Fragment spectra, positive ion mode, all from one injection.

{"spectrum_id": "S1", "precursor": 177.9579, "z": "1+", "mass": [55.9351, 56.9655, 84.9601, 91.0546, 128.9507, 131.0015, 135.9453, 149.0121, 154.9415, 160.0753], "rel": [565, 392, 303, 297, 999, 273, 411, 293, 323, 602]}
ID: Unassigned. Observed at 6.5 min.

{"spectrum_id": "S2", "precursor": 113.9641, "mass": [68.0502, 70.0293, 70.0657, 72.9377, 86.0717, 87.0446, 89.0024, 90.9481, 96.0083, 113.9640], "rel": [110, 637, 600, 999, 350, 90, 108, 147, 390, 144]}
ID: Unknown. Observed at 6.5 min.

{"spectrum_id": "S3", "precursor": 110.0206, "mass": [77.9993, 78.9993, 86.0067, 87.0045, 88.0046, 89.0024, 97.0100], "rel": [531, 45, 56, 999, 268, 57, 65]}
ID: Likely magnesium adduct ion: MgC2H4N3O+. A better scan would help confirm this. (p = 0.89). Observed at 6.4 min.

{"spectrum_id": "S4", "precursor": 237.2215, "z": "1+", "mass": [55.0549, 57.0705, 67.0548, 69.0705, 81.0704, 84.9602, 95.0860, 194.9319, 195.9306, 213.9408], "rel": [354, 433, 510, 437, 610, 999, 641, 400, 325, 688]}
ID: Best ion formula, uncertain: C16H29O+. Some main peaks are unassigned, so the spectrum may be mixed. Observed at 6.4 min.

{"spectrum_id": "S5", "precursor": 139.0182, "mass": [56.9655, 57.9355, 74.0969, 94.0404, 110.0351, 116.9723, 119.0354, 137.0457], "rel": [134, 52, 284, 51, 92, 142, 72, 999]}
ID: Likely inorganic or metal-containing ion. A better scan would help confirm this. (p = 0.78). Observed at 6.4 min.

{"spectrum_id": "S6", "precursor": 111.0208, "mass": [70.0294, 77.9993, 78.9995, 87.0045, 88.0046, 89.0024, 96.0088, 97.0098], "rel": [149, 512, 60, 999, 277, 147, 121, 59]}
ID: Fragments with one fitting formula: 96.0088 C4H2NO2+. Observed at 6.4 min.

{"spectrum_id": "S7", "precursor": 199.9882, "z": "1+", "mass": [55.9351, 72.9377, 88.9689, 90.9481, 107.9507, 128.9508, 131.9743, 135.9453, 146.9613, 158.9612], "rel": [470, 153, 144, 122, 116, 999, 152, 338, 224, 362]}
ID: Likely inorganic or metal-containing ion. (p = 0.80). Observed at 6.5 min.

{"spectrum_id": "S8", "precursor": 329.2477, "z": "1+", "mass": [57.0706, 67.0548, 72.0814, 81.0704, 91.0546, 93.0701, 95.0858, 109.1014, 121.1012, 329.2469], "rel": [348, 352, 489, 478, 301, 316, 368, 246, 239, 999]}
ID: Ion formula C22H33O2+; adduct and structure open. (p = 1.00). Observed at 6.5 min.
Assigned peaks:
- 57.0706 C4H9+
- 67.0548 C5H7+
- 81.0704 C6H9+
- 91.0546 C7H7+
- 93.0701 C7H9+
- 95.0858 C7H11+
- 109.1014 C8H13+
- 121.1012 C9H13+
- 329.2469 precursor

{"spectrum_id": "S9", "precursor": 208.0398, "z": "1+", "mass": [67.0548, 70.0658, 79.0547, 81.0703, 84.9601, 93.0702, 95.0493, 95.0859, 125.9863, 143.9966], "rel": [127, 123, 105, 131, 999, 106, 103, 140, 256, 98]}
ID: Likely inorganic or metal-containing ion. A better scan would help confirm this. (p = 0.78). Observed at 6.5 min.

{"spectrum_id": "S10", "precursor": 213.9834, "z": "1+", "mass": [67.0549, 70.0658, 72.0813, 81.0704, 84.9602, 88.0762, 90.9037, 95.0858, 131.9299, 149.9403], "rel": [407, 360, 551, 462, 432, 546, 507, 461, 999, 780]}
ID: Likely inorganic or metal-containing ion. A better scan would help confirm this. (p = 0.78). Observed at 6.4 min.

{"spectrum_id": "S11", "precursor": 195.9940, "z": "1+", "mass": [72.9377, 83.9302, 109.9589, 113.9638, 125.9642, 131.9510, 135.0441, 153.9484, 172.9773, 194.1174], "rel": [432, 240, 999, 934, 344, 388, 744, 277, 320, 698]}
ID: Likely inorganic or metal-containing ion. (p = 0.80). Observed at 6.4 min.

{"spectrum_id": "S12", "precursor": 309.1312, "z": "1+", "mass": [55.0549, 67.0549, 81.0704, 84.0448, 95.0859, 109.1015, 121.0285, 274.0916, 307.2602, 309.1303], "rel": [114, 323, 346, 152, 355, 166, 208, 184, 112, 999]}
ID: Best ion formula, uncertain: C12H17N6O4+. Another ion of the same compound would help confirm this. (p = 0.66). Observed at 6.5 min.
Assigned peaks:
- 55.0549 C4H7+
- 67.0549 C5H7+
- 81.0704 C6H9+
- 84.0448 C4H6NO+
- 95.0859 C7H11+
- 109.1015 C8H13+
- 121.0285 C7H5O2+ (C5H12N6O2 lost)
- 309.1303 precursor

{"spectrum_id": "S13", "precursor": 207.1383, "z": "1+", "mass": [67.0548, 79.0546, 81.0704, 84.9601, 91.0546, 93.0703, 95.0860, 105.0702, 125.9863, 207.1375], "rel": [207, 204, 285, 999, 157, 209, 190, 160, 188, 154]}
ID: Fragments with one fitting formula: 105.0702 C8H9+, 95.0860 C7H11+, 93.0703 C7H9+, 91.0546 C7H7+, 81.0704 C6H9+, 79.0546 C6H7+, 67.0548 C5H7+. Observed at 6.6 min.

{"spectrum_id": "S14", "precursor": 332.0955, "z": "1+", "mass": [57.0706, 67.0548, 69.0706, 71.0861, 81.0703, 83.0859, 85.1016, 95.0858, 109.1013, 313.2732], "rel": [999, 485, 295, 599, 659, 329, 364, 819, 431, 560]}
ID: Tentatively N-acetylneuraminate, CC(=O)NC1C(O)CC(O)(C(=O)O)OC1C(O)C(O)CO or a related isomer (C11H19NO9, [M+Na]+). Class: Organooxygen compounds. Another ion of the same compound would help confirm this. (p = 0.62). Observed at 6.6 min.
Assigned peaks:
- 57.0706 C4H9+
- 67.0548 C5H7+
- 69.0706 C5H9+
- 71.0861 C5H11+
- 81.0703 C6H9+
- 83.0859 C6H11+
- 85.1016 C6H13+
- 95.0858 C7H11+
- 109.1013 C8H13+

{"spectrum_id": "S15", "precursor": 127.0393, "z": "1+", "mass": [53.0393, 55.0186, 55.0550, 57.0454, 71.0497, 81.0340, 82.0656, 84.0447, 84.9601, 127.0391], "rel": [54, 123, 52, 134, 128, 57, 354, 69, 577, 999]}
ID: Ion formula C6H7O3+; adduct and structure open. Another ion of the same compound would help confirm this. Observed at 6.5 min.

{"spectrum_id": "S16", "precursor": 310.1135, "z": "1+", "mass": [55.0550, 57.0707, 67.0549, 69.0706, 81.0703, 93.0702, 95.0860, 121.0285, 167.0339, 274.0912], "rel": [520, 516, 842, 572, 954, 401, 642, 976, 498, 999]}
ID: Ion formula C11H20NO9+; adduct and structure open. Class: Organooxygen compounds. (p = 0.99). Observed at 6.5 min.
Assigned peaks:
- 55.0550 C4H7+
- 57.0707 C4H9+
- 67.0549 C5H7+
- 69.0706 C5H9+
- 81.0703 C6H9+
- 93.0702 C7H9+
- 95.0860 C7H11+
- 121.0285 C7H5O2+ (C4H15NO7 lost)
- 167.0339 C8H7O4+ (C3H13NO5 lost)

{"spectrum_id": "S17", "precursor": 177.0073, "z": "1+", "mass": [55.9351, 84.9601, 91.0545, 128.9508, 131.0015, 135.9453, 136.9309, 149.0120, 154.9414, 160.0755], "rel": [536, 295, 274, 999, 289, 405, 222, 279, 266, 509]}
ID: Likely iron adduct ion: FeC2H9N4O2+. (p = 0.91). Observed at 6.6 min.

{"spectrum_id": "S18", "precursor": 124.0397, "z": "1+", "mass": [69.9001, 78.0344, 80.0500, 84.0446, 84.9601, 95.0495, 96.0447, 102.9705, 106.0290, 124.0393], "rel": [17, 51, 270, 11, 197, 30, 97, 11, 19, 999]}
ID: Likely nicotinic acid, O=C(O)c1cccnc1 or a close isomer (C6H5NO2, [M+H]+). Class: Pyridines and derivatives. (p = 0.72). Observed at 6.4 min.
Assigned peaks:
- 78.0344 C5H4N+ (CH2O2 lost)
- 80.0500 C5H6N+ (CO2 lost)
- 96.0447 C5H6NO+ (CO lost)
- 106.0290 C6H4NO+ (H2O lost)
- 124.0393 precursor
Candidates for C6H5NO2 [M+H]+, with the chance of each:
- nicotinic acid, O=C(O)c1cccnc1, p=0.45
- none of these, p=0.55

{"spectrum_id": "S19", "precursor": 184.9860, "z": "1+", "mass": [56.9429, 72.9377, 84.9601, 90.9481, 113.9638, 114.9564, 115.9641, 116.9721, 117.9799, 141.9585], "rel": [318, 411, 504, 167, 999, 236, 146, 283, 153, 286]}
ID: Likely inorganic or metal-containing ion. (p = 0.80). Observed at 6.5 min.

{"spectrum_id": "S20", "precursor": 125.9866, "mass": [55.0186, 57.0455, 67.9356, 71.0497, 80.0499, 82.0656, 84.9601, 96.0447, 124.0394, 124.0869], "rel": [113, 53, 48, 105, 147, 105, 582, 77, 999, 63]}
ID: Unassigned. Observed at 6.5 min.

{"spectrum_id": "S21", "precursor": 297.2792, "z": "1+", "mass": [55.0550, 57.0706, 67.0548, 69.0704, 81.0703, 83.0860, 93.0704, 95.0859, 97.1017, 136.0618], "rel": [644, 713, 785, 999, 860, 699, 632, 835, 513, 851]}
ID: Fragments with one fitting formula: 97.1017 C7H13+, 95.0859 C7H11+, 93.0704 C7H9+, 83.0860 C6H11+, 81.0703 C6H9+, 69.0704 C5H9+, 67.0548 C5H7+, 57.0706 C4H9+, 55.0550 C4H7+. Observed at 6.4 min.

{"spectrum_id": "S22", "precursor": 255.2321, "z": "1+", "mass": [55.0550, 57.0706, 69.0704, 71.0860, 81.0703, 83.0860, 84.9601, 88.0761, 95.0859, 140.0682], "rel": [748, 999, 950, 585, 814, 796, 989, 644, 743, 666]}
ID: Fragments with one fitting formula: 95.0859 C7H11+, 83.0860 C6H11+, 81.0703 C6H9+, 71.0860 C5H11+, 69.0704 C5H9+, 57.0706 C4H9+, 55.0550 C4H7+. Observed at 6.5 min.

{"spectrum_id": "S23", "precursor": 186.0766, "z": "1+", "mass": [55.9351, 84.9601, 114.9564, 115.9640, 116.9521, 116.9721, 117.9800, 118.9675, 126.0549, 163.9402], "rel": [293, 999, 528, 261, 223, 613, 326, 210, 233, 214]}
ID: Best ion formula, uncertain: C8H12NO4+. The call may need more than this one scan. Some main peaks are unassigned, so the spectrum may be mixed. Observed at 6.5 min.

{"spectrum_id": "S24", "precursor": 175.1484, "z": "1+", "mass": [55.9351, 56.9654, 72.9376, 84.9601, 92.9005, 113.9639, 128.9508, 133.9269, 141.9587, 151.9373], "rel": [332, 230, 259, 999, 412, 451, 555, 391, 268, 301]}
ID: No annotation. Observed at 6.5 min.

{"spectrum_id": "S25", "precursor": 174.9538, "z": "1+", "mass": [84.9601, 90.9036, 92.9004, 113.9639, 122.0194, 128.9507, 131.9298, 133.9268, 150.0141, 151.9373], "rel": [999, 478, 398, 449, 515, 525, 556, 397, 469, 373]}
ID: Likely inorganic or metal-containing ion. A better scan would help confirm this. (p = 0.78). Observed at 6.5 min.

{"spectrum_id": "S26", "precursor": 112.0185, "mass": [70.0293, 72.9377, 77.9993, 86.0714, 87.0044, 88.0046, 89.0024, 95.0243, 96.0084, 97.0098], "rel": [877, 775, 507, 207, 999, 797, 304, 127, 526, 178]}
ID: No annotation. Observed at 6.4 min.

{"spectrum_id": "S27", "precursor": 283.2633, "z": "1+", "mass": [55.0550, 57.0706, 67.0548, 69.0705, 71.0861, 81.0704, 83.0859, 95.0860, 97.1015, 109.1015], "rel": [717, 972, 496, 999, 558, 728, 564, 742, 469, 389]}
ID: Fragments with one fitting formula: 109.1015 C8H13+, 97.1015 C7H13+, 95.0860 C7H11+, 83.0859 C6H11+, 81.0704 C6H9+, 71.0861 C5H11+, 69.0705 C5H9+, 67.0548 C5H7+, 57.0706 C4H9+, 55.0550 C4H7+. Observed at 6.5 min.

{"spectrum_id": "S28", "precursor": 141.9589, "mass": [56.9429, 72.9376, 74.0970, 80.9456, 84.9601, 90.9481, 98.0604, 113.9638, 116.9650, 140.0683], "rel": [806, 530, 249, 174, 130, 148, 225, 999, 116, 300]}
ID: Likely iron adduct ion: FeC3H4NO2+. (p = 0.97). Observed at 6.6 min.

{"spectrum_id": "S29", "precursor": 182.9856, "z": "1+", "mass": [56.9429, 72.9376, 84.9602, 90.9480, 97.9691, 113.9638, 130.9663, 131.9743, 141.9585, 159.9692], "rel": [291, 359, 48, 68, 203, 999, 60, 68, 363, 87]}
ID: Likely inorganic or metal-containing ion. (p = 0.80). Observed at 6.5 min.

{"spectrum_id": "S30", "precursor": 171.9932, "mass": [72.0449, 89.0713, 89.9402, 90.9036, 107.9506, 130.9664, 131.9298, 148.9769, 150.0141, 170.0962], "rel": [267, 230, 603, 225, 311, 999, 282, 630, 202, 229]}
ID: Likely inorganic or metal-containing ion. (p = 0.80). Observed at 6.6 min.

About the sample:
Organism or sample type: Mus musculus
Instrument: Q Exactive Plus
Material: large intestine tissue
Time: 10 days of treatment
Treatment: vehicle
Intestine segment position: A
Health: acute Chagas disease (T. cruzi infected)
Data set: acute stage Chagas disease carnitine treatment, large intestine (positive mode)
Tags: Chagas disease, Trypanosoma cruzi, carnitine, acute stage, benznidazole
